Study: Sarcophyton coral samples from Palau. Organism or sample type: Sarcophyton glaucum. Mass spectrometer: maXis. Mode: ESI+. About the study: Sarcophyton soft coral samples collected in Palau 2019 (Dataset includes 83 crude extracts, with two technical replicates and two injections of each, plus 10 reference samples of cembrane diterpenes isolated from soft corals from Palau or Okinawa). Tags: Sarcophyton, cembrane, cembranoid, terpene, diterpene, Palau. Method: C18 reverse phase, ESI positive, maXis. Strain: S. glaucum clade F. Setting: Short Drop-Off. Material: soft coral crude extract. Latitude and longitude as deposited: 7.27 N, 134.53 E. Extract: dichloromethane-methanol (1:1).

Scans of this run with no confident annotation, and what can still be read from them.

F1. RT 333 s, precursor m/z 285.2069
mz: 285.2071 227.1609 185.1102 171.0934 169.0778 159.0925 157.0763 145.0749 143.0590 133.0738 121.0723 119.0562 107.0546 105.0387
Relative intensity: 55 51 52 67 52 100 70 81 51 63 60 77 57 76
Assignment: By mass alone: 157.0763 C10H9N2+.

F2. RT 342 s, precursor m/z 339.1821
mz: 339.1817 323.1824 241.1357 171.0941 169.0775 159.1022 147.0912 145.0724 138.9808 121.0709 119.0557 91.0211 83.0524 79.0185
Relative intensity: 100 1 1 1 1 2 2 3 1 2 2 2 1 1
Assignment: Ion formula probably C18H27O6+. Possibly formed in the source.

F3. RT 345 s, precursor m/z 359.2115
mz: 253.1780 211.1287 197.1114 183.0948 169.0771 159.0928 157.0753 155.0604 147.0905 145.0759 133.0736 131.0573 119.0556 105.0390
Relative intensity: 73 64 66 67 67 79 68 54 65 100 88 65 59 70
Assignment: By mass alone: 145.0759 C9H9N2+.

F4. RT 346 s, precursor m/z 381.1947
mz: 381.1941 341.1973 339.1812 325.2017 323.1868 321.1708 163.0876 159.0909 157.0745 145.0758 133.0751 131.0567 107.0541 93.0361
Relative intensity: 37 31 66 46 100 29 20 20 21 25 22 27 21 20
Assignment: By mass alone: 145.0758 C9H9N2+.

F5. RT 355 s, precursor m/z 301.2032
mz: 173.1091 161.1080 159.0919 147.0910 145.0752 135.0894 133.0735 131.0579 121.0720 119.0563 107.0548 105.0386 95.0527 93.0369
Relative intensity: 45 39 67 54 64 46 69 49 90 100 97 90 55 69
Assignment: By mass alone: 159.0919 C10H11N2+.

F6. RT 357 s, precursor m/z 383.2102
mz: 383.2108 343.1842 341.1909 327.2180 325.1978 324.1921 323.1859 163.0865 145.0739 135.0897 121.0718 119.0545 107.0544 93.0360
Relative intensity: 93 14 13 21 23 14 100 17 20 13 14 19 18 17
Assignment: No confident match or formula.

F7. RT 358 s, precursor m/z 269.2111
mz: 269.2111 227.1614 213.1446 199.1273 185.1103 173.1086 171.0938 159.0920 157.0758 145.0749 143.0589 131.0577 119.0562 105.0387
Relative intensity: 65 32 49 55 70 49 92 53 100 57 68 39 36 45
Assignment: No confident match or formula.

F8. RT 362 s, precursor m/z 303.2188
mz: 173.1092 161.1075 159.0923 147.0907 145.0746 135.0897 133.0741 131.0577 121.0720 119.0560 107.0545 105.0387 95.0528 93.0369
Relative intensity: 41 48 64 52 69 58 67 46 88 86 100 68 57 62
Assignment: By mass alone: 161.1075 C10H13N2+, 159.0923 C10H11N2+.

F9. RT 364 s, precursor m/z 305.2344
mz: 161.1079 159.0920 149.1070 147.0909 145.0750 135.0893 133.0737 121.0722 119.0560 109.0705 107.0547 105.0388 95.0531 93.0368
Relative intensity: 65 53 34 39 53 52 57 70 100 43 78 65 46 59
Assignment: By mass alone: 161.1079 C10H13N2+, 159.0920 C10H11N2+, 149.1070 C9H13N2+.

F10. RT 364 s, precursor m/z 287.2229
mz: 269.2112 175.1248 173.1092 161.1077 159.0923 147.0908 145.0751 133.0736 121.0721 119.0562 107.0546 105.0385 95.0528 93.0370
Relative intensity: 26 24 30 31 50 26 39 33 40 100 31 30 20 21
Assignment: Neutral losses: H2O to 269.2112. By mass alone: 161.1077 C10H13N2+.

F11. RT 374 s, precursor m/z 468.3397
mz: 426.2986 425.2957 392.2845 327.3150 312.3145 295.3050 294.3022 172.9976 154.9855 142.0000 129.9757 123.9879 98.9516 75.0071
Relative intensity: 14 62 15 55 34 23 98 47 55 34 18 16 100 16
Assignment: By mass alone: 75.0071 C2H3O3+.

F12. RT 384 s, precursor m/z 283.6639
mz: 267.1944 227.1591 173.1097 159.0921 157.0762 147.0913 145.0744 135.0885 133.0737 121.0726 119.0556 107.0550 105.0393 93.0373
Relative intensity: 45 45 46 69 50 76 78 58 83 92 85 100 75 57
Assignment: Not annotated.

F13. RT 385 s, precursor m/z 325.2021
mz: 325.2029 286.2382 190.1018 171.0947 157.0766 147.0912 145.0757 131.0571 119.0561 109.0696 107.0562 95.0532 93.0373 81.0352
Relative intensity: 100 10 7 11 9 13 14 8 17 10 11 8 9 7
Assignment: By mass alone: 157.0766 C10H9N2+, 147.0912 C9H11N2+, 145.0757 C9H9N2+.

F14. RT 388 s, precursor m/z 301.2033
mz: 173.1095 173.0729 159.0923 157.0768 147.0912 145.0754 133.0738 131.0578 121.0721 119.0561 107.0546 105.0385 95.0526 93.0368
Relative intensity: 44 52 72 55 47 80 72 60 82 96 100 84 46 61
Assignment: By mass alone: 147.0912 C9H11N2+, 145.0754 C9H9N2+.

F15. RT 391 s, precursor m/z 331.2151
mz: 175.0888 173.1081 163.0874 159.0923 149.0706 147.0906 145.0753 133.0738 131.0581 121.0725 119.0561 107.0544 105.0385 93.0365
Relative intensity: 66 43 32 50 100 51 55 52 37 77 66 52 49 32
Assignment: By mass alone: 159.0923 C10H11N2+.

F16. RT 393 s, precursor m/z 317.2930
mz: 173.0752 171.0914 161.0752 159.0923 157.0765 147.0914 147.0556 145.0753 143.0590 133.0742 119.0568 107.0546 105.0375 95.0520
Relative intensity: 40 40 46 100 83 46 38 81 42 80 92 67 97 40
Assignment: By mass alone: 147.0914 C9H11N2+.

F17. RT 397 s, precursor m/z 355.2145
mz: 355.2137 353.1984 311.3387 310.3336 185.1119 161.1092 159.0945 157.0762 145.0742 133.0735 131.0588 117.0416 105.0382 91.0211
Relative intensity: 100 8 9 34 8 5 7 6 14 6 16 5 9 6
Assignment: Ion formula probably C23H28N2Na+. This scan alone may not settle the call.

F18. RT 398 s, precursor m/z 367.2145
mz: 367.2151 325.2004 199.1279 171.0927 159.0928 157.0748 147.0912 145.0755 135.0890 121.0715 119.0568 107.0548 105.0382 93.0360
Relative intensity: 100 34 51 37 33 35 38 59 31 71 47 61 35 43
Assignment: By mass alone: 147.0912 C9H11N2+, 145.0755 C9H9N2+.

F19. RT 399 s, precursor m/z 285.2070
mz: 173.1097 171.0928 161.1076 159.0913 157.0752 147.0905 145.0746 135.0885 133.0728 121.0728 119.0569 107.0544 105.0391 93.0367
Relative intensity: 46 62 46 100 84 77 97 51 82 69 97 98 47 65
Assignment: By mass alone: 161.1076 C10H13N2+, 159.0913 C10H11N2+.

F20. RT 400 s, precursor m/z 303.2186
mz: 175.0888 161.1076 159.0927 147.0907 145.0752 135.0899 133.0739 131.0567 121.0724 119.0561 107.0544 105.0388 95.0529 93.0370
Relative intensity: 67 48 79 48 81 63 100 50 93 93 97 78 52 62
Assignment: By mass alone: 161.1076 C10H13N2+.

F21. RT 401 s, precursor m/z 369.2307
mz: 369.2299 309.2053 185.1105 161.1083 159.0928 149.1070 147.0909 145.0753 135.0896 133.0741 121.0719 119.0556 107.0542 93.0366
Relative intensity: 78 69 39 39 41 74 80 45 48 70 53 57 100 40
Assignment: By mass alone: 149.1070 C9H13N2+.

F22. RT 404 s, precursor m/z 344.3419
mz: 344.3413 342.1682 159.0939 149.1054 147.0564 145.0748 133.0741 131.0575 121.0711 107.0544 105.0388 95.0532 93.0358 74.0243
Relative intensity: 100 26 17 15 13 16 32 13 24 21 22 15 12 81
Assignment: Not annotated.

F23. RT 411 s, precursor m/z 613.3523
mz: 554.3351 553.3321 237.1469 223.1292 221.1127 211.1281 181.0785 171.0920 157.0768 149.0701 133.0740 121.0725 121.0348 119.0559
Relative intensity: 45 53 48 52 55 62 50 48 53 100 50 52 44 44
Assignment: By mass alone: 171.0920 C11H11N2+.

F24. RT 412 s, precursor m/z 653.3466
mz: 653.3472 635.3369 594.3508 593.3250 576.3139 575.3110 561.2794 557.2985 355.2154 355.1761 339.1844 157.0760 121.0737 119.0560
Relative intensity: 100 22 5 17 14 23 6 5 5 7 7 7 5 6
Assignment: Neutral losses: C2H4O2 to 593.3250. By mass alone: 157.0760 C10H9N2+.

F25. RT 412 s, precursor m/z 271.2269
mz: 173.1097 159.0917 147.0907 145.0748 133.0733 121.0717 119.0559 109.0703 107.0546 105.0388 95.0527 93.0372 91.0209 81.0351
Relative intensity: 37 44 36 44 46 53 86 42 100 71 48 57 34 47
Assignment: Not annotated.

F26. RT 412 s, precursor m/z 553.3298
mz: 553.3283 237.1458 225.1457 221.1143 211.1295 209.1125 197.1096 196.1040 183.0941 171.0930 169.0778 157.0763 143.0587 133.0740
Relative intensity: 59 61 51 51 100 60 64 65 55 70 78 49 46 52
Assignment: By mass alone: 157.0763 C10H9N2+.

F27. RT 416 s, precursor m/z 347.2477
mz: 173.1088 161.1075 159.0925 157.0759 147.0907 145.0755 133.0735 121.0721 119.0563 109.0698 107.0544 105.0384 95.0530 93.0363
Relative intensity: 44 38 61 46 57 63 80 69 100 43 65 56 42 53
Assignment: By mass alone: 161.1075 C10H13N2+, 157.0759 C10H9N2+, 145.0755 C9H9N2+.

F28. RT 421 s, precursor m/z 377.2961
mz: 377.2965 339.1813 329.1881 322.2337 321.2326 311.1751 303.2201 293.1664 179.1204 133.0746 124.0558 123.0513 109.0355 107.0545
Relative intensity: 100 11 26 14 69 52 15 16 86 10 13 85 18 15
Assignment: Neutral losses: C4H8 to 321.2326.

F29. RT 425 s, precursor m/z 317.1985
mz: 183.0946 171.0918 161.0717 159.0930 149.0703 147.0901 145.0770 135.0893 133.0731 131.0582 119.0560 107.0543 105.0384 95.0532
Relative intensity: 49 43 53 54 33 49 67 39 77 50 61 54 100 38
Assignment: By mass alone: 171.0918 C11H11N2+.
